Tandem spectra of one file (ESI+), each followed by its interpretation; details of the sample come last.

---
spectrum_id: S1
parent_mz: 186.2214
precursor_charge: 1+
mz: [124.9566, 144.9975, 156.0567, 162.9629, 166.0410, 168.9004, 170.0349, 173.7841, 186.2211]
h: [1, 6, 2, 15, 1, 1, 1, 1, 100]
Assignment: Composition C12H28N+; not identified further. A better scan would help confirm this. Eluted at 0.7 min.

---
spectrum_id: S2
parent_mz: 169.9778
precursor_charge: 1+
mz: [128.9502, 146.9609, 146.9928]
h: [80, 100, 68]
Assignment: Reads as inorganic or metal-containing ion. Eluted at 1.1 min.

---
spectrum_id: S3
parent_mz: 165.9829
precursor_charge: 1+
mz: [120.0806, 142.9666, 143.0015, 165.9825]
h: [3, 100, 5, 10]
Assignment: Reads as inorganic or metal-containing ion. Eluted at 0.6 min.

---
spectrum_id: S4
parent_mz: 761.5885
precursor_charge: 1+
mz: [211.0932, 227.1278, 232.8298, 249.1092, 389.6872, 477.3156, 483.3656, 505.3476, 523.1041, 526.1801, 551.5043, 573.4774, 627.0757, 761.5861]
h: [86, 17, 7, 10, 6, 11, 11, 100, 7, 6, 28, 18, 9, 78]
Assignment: Ion formula probably C44H82NaO8+. Eluted at 12.4 min.
Peak formulas, by exact mass: 761.5861 C44H82NaO8+ (precursor) | 551.5043 C35H67O4+ | 505.3476 C28H50NaO6+ | 477.3156 C26H46NaO6+ | 227.1278 C12H19O4+ | 211.0932 C9H16NaO4+

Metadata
Acquired on: LTQ Orbitrap Elite
Run details: run type: blank
Study: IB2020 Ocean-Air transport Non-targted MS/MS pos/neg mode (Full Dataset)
